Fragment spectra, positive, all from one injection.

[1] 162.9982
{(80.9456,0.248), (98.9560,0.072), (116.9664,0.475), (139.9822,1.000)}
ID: Reads as inorganic or metal-containing ion. Confidence 0.80. Retention 0.9 min.

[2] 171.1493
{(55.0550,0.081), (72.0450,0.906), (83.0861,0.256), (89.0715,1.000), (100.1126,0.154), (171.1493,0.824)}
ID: Ion C9H19N2O+, likely [M+H]+ of C9H18N2O; structure open. Confidence 0.89. Retention 1.3 min.
Candidates for C9H18N2O [M+H]+, with the chance of each: 3-Cyclohexyl-1,1-dimethylurea, CN(C)C(=O)NC1CCCCC1 28%; other 72%
Peak formulas, by exact mass: 171.1493 precursor; 100.1126 C6H14N+ (loss of C3H5NO); 89.0715 C3H9N2O+ (loss of C6H10); 83.0861 C6H11+ (loss of C3H8N2O); 72.0450 C3H6NO+ (loss of C6H13N); 55.0550 C4H7+ (loss of C5H12N2O)

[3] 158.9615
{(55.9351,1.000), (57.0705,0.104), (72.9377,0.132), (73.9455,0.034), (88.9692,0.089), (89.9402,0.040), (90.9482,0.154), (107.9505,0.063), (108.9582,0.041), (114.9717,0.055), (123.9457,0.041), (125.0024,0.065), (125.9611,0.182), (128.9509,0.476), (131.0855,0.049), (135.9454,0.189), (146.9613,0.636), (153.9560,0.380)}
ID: Reads as inorganic or metal-containing ion. Confidence 0.80. Retention 1.3 min.

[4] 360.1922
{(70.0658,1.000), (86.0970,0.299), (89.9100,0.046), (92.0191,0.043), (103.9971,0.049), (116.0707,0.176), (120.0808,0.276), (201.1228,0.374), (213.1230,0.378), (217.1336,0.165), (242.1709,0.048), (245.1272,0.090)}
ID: [M+H]+ of C19H25N3O4; probably Phe-Pro-Pro, NC(Cc1ccccc1)C(=O)N1CCCC1C(=O)N1CCCC1C(=O)O or a near isomer. Class: Polypeptides. Confidence 0.71. Retention 1.8 min.
Candidates for C19H25N3O4 [M+H]+, with the chance of each: Phe-Pro-Pro, NC(Cc1ccccc1)C(=O)N1CCCC1C(=O)N1CCCC1C(=O)O 71%; other 29%
Peak formulas, by exact mass: 217.1336 C13H17N2O+ (loss of C6H9NO3); 213.1230 C10H17N2O3+ (loss of C9H9NO); 120.0808 C8H10N+; 116.0707 C5H10NO2+; 86.0970 C5H12N+; 70.0658 C4H8N+

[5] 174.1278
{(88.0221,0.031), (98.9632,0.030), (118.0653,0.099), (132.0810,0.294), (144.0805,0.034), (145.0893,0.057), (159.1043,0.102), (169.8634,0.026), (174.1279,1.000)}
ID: [M+H]+ of C12H15N, probably 2,2,4-Trimethyl-1,2-dihydroquinoline, CC1=CC(C)(C)Nc2ccccc21. Class: Quinolines and derivatives. Confidence 0.84. Retention 1.0 min.
Candidates for C12H15N [M+H]+, with the chance of each: 2,2,4-Trimethyl-1,2-dihydroquinoline, CC1=CC(C)(C)Nc2ccccc21 84%; other 16%
Peak formulas, by exact mass: 174.1279 precursor; 159.1043 C11H13N+•; 145.0893 C10H11N+•; 144.0805 C10H10N+ (loss of C2H6); 132.0810 C9H10N+ (loss of C3H6); 118.0653 C8H8N+ (loss of C4H8)

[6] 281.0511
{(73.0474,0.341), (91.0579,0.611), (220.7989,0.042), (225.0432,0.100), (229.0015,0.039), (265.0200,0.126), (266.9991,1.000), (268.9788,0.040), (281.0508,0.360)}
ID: Reads as siloxane background ion. Confidence 0.95. Retention 1.4 min.

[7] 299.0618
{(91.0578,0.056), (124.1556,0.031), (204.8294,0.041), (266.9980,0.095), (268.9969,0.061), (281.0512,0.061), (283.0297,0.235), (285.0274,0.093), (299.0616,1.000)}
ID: Reads as metal adduct ion. Confidence 0.52. Retention 1.8 min.

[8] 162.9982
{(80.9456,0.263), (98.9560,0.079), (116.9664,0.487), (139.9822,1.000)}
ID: Reads as inorganic or metal-containing ion. Confidence 0.80. Retention 1.6 min.

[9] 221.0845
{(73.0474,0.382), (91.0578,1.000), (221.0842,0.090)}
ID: Reads as metal adduct ion. Confidence 0.97. Retention 1.0 min.

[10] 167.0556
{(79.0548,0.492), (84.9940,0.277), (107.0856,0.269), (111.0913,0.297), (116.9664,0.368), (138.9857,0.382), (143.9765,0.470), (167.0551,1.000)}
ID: Reads as inorganic or metal-containing ion. A better scan would help confirm this. Confidence 0.78. Retention 1.6 min.

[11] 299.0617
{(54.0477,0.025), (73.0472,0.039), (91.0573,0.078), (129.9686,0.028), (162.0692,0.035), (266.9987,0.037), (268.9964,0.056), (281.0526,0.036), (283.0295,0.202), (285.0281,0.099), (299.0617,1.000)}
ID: Reads as metal adduct ion. Confidence 0.52. Retention 1.4 min.

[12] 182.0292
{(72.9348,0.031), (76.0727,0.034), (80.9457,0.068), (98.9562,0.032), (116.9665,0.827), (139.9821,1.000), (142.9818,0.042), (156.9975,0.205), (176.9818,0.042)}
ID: Reads as inorganic or metal-containing ion. Confidence 0.80. Retention 1.6 min.

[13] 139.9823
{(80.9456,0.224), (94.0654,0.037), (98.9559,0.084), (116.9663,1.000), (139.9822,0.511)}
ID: Reads as inorganic or metal-containing ion. Confidence 0.80. Retention 1.6 min.

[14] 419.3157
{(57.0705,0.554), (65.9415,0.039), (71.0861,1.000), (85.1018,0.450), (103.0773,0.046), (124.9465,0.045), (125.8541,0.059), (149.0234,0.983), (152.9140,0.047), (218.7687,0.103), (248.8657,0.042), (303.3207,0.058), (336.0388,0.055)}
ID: Ion C26H43O4+, likely [M+H]+ of C26H42O4; structure open. Class: Benzene and substituted derivatives. Confidence 0.97. Retention 1.5 min.
Candidates for C26H42O4 [M+H]+, with the chance of each: Diisononyl phthalate, CC(C)CCCCCCOC(=O)c1ccccc1C(=O)OCCCCCCC(C)C 30%; Bis(3,5,5-trimethylhexyl) phthalate, CC(CCOC(=O)c1ccccc1C(=O)OCCC(C)CC(C)(C)C)CC(C)(C)C 5%; bis(2,4-dimethylheptyl) benzene-1,2-dicarboxylate, CCCC(C)CC(C)COC(=O)c1ccccc1C(=O)OCC(C)CC(C)CCC 3%; other 62%
Peak formulas, by exact mass: 149.0234 C8H5O3+; 85.1018 C6H13+; 71.0861 C5H11+; 57.0705 C4H9+

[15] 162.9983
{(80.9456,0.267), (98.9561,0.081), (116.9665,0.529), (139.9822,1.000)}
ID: Reads as inorganic or metal-containing ion. Confidence 0.80. Retention 1.9 min.

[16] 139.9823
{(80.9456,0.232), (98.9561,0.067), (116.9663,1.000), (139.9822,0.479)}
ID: Reads as inorganic or metal-containing ion. Confidence 0.65. Retention 1.2 min.

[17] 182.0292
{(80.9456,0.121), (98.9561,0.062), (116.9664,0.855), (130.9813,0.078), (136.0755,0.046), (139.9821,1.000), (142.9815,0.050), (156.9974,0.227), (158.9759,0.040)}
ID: Reads as inorganic or metal-containing ion. Confidence 0.80. Retention 1.0 min.

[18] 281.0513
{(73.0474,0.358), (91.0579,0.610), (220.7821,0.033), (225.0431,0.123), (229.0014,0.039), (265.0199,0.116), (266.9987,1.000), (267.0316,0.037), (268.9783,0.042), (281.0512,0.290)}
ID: Reads as siloxane background ion. Confidence 0.95. Retention 1.9 min.

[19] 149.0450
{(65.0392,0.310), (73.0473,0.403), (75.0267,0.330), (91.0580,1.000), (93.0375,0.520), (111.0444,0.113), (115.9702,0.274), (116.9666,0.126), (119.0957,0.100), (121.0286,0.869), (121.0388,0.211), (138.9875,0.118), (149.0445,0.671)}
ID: By mass alone: 111.0444 C6H7O2+. No confident formula. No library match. Retention 1.3 min.

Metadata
The study covers: Botrytis cinerea, Bacillus subtilis
Acquired on: Q Exactive HF
This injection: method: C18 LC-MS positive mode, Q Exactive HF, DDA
Dataset: Botrytis-Bacillus - Interaction
Accession: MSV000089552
